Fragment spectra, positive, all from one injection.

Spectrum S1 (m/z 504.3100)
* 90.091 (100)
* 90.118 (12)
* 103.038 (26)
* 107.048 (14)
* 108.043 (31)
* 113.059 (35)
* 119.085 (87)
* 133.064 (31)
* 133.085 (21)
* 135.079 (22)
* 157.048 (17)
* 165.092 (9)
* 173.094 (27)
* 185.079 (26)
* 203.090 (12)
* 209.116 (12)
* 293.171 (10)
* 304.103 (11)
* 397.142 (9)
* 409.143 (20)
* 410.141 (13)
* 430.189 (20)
Formula candidates: C29H46NO4S+ 0.55; C23H47NNaO9+ 0.10. Under C29H46NO4S+: main product ions: 293.171 C17H25O4+, 209.116 C12H17O3+, 185.079 C9H13O4+, 173.094 C12H13O+, 157.048 C7H9O4+, 135.079 C9H11O+, 133.064 C9H9O+, 119.085 C9H11+, 113.059 C6H9O2+, 108.043 C6H6NO+, 107.048 C7H7O+, 103.038 C4H7O3+, 90.091 C4H12NO+. Observed at 10.8 min.

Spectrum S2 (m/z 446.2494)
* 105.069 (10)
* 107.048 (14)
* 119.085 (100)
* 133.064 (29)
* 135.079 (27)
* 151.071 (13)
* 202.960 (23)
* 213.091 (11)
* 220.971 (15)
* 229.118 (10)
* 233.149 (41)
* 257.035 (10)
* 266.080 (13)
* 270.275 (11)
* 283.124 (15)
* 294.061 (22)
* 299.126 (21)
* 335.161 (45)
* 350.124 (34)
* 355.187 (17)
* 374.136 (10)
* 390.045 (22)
Ion C25H36NO6+, likely [M+NH4]+ of C25H32O6; structure open. This scan alone may not settle the call. Confidence 0.71. Observed at 11.8 min.
Peak formulas, by exact mass: m/z 105.069 C8H9+; m/z 107.048 C7H7O+; m/z 119.085 C9H11+; m/z 133.064 C9H9O+; m/z 135.079 C9H11O+; m/z 299.126 C18H19O4+ (loss of C7H17NO2); m/z 335.161 C22H23O3+ (loss of C3H13NO3); m/z 355.187 C22H27O4+ (loss of C3H9NO2)

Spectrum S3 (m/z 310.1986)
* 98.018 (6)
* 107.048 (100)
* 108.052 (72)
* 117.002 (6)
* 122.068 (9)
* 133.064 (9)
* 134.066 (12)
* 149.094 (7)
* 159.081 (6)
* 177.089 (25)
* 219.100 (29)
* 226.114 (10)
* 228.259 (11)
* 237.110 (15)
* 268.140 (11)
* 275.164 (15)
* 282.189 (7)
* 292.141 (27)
Ion C17H28NO4+, likely [M+NH4]+ of C17H24O4; structure open. Observed at 11.6 min.

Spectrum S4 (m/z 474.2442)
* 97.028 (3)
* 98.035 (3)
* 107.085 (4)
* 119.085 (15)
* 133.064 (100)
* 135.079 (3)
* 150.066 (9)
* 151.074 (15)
Tentative composition C26H36NO7+. This scan alone may not settle the call. Confidence 0.72. Observed at 11.4 min.
Peak formulas, by exact mass: m/z 119.085 C9H11+; m/z 133.064 C9H9O+; m/z 151.074 C9H11O2+

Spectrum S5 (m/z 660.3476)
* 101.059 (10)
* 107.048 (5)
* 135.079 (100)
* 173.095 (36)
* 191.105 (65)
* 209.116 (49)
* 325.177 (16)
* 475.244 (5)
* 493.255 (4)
Likely CC(C)(c1ccc(OCC(O)CO)cc1)c1ccc(OCC(O)COc2ccc(C(C)(C)c3ccc(OCC4CO4)cc3)cc2)cc1 (C39H46O8, [M+NH4]+). Class: Benzene and substituted derivatives. Confidence 0.76. Observed at 11.7 min.
Ranked candidates for C39H46O8 [M+NH4]+: CC(C)(c1ccc(OCC(O)CO)cc1)c1ccc(OCC(O)COc2ccc(C(C)(C)c3ccc(OCC4CO4)cc3)cc2)cc1: 76%; not listed: 24%
Peak formulas, by exact mass: m/z 101.059 C5H9O2+; m/z 107.048 C7H7O+; m/z 135.079 C9H11O+; m/z 173.095 C12H13O+; m/z 191.105 C12H15O2+ (piece *C(C)(C)c1ccc(OCC2CO2)cc1); m/z 209.116 C12H17O3+ (piece *C(C)(C)c1ccc(OCC(O)CO)cc1); m/z 325.177 C21H25O3+; m/z 475.244 C30H35O5+ (loss of C9H15NO3)

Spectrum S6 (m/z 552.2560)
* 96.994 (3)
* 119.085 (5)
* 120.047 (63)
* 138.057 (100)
Small ions: 119.085 C9H11+. Formula candidates: C28H42NO8S+ 0.18. Observed at 10.7 min.

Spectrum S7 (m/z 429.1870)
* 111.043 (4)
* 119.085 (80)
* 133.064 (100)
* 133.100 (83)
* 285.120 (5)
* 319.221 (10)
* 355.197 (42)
Tentative composition C24H29O7+. Confidence 0.64. Observed at 11.6 min.
Peak formulas, by exact mass: m/z 119.085 C9H11+; m/z 133.064 C9H9O+; m/z 133.100 C10H13+

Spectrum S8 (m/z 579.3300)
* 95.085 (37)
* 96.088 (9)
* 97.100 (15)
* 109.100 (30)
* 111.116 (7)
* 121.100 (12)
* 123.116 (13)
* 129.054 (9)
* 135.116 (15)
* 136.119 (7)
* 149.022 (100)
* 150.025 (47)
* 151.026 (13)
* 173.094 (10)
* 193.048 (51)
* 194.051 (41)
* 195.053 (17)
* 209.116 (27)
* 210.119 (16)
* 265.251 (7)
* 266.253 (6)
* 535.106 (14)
Small ions: 135.116 C10H15+, 129.054 C6H9O3+, 123.116 C9H15+, 121.100 C9H13+, 111.116 C8H15+, 109.100 C8H13+, 97.100 C7H13+, 95.085 C7H11+. Observed at 11.0 min.

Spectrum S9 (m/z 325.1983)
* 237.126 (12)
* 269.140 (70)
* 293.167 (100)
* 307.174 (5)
Tentative composition C18H29O5+. This scan alone may not settle the call. Some main peaks are unassigned, so the spectrum may be mixed. Observed at 11.8 min.

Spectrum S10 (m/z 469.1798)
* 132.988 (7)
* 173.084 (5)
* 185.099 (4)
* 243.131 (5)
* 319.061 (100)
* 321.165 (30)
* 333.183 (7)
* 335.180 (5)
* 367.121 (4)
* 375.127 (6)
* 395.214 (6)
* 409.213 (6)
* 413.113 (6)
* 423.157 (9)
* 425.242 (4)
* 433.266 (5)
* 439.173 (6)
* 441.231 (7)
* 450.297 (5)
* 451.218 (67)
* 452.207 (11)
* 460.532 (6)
Tentative composition C24H30NaO8+. This scan alone may not settle the call. Some main peaks are unassigned, so the spectrum may be mixed. Observed at 10.4 min.

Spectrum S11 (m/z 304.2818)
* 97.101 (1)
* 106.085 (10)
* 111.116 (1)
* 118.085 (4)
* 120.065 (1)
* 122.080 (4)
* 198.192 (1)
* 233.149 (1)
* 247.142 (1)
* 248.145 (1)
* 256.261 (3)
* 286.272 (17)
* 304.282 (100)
[M+H]+ of C17H37NO3; a weak lead is N,N-bis(2-hydroxyethyl)tridecan-1-amine oxide, CCCCCCCCCCCCC[N+]([O-])(CCO)CCO or something close to it. Confidence 0.68. Observed at 11.8 min.
Ranked candidates for C17H37NO3 [M+H]+: N,N-bis(2-hydroxyethyl)tridecan-1-amine oxide, CCCCCCCCCCCCC[N+]([O-])(CCO)CCO: 68%; not listed: 32%
Peak formulas, by exact mass: m/z 97.101 C7H13+; m/z 106.085 C4H12NO2+ (loss of C13H26O); m/z 111.116 C8H15+ (loss of C9H23NO3); m/z 118.085 C5H12NO2+ (loss of C12H26O); m/z 120.065 C4H10NO3+ (loss of C13H28); m/z 122.080 C4H12NO3+ (loss of C13H26); m/z 256.261 C16H34NO+ (loss of CH4O2); m/z 286.272 C17H36NO2+ (loss of H2O); m/z 304.282 C17H38NO3+ precursor

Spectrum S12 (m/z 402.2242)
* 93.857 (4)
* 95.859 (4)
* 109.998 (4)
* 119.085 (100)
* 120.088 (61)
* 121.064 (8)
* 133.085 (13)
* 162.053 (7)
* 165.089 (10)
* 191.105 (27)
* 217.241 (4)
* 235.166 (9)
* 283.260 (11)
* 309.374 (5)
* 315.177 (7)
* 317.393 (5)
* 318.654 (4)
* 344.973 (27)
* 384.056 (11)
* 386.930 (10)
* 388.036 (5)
Ion C23H32NO5+, likely [M+NH4]+ of C23H28O5; structure open. Confidence 0.81. Observed at 11.3 min.
Peak formulas, by exact mass: m/z 119.085 C9H11+; m/z 121.064 C8H9O+; m/z 162.053 C9H8NO2+; m/z 191.105 C12H15O2+

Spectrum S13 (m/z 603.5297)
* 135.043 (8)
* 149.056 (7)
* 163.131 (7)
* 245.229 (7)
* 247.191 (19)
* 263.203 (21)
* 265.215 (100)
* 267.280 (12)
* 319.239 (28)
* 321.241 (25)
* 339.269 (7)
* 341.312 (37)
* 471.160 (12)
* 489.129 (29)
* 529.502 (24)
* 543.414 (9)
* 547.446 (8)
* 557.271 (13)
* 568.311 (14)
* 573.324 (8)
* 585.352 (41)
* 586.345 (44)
Tentative composition C39H71O4+. Observed at 10.4 min.

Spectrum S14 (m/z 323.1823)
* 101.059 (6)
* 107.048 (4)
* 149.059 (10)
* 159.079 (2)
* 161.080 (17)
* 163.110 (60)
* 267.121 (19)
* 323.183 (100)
Tentative composition C18H27O5+. Confidence 0.60. Observed at 10.7 min.
Ranked candidates for C18H26O5 [M+H]+: CC(C)(C)c1cc(CCC(=O)OCC2(CO)COC2)ccc1O (in silico): 14%; not listed: 86%
Peak formulas, by exact mass: m/z 101.059 C5H9O2+; m/z 107.048 C7H7O+; m/z 149.059 C9H9O2+ (loss of C9H18O3); m/z 161.080 C7H13O4+ (loss of C11H14O); m/z 163.110 C11H15O+ (loss of C7H12O4); m/z 267.121 C14H19O5+ (loss of C4H8); m/z 323.183 C18H27O5+ precursor

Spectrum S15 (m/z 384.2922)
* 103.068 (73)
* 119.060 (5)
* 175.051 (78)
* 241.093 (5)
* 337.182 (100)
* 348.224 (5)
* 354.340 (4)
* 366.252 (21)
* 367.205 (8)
Composition C18H42NO7+; not identified further. This scan alone may not settle the call. Some main peaks are unassigned, so the spectrum may be mixed. Observed at 11.6 min.

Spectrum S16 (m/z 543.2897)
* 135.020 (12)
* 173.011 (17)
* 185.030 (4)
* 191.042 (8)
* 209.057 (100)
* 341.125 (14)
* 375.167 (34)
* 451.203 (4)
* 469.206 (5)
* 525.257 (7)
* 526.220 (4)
Tentative composition C31H43O8+. This scan alone may not settle the call. Confidence 0.69. Observed at 11.0 min.
Peak formulas, by exact mass: m/z 209.057 C14H9O2+

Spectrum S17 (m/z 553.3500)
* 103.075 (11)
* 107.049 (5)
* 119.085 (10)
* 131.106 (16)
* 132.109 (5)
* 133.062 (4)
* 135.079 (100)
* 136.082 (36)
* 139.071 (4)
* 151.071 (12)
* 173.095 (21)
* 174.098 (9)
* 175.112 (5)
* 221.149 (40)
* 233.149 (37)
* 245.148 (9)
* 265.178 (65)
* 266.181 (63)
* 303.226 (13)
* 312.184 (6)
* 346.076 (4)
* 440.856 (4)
Small ions: 135.079 C9H11O+, 131.106 C7H15O2+, 119.085 C9H11+, 107.049 C7H7O+, 103.075 C5H11O2+. Observed at 11.8 min.

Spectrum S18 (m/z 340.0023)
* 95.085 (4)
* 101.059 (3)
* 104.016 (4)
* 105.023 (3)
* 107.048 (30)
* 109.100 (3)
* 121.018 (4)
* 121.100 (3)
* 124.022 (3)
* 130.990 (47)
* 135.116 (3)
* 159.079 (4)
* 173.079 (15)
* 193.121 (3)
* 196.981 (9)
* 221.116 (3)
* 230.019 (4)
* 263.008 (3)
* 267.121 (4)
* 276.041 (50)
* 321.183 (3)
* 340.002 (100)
Small ions: 135.116 C10H15+, 121.100 C9H13+, 109.100 C8H13+, 107.048 C7H7O+, 101.059 C5H9O2+, 95.085 C7H11+. Observed at 10.5 min.

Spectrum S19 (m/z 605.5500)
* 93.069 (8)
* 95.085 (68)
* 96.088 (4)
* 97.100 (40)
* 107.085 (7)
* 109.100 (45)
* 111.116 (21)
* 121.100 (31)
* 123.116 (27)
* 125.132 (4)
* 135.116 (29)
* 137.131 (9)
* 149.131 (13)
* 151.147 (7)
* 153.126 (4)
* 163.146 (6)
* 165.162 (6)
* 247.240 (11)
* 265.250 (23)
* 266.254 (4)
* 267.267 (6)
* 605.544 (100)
Small ions: 165.162 C12H21+, 163.146 C12H19+, 153.126 C10H17O+, 151.147 C11H19+, 149.131 C11H17+, 137.131 C10H17+, 135.116 C10H15+, 125.132 C9H17+, 123.116 C9H15+, 121.100 C9H13+, 111.116 C8H15+, 109.100 C8H13+, 107.085 C8H11+, 97.100 C7H13+, 95.085 C7H11+, 93.069 C7H9+. Observed at 10.4 min.

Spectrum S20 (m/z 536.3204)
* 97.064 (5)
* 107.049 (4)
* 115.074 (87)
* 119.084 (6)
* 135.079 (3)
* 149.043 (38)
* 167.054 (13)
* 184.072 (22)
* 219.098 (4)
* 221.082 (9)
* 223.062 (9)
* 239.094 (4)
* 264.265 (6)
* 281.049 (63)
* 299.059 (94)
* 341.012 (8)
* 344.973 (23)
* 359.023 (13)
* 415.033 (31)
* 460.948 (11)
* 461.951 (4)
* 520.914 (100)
Small ions: 149.043 C5H9O5+, 119.084 C9H11+, 115.074 C6H11O2+, 97.064 C6H9O+. Observed at 11.9 min.

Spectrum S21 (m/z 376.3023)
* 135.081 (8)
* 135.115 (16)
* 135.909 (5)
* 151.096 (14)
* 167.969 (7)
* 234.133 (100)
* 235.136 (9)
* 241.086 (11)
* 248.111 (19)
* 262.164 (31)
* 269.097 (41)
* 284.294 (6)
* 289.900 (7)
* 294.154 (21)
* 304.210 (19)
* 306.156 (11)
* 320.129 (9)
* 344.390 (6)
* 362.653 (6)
Tentative composition C20H42NO5+. Confidence 0.65. Observed at 11.8 min.
Peak formulas, by exact mass: m/z 135.115 C10H15+; m/z 151.096 C6H15O4+; m/z 234.133 C10H20NO5+ (loss of C10H22); m/z 284.294 C18H38NO+ (loss of C2H4O4); m/z 304.210 C15H30NO5+ (loss of C5H12)

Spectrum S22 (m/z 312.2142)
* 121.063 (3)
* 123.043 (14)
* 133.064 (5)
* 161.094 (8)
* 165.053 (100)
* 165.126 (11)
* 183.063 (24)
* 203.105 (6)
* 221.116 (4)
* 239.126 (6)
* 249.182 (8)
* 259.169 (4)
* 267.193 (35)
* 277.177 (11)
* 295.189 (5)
Ion C17H30NO4+, likely [M+NH4]+ of C17H26O4; structure open. Confidence 0.88. Observed at 11.3 min.
Peak formulas, by exact mass: m/z 123.043 C7H7O2+ (loss of C10H23NO2); m/z 133.064 C9H9O+ (loss of C8H21NO3); m/z 161.094 C11H13O+ (loss of C6H17NO3); m/z 165.053 C9H9O3+ (loss of C8H21NO); m/z 165.126 C11H17O+ (loss of C6H13NO3); m/z 183.063 C9H11O4+ (loss of C8H19N); m/z 239.126 C13H19O4+ (loss of C4H11N); m/z 249.182 C16H25O2+ (loss of CH5NO2); m/z 267.193 C16H27O3+ (loss of CH3NO); m/z 277.177 C17H25O3+ (loss of H2O + NH3); m/z 295.189 C17H27O4+ (loss of NH3)

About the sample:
Organism or sample type: Homo sapiens
MS platform: LTQ Orbitrap Velos
Study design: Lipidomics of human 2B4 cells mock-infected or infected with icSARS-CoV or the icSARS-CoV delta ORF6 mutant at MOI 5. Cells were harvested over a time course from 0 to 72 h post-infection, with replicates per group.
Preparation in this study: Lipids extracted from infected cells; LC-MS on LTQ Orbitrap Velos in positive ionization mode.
Sample metadata: dose: MOI 5; strain: 2B4; method: lipidomics, positive ionization, LTQ Orbitrap Velos; material: cells; time: 60 h post-infection; treatment: icSARS-CoV infection
Project: Lipidomics charactarization of SARS infected 2B4 cells positive ionization
Tags: proteomics
MassIVE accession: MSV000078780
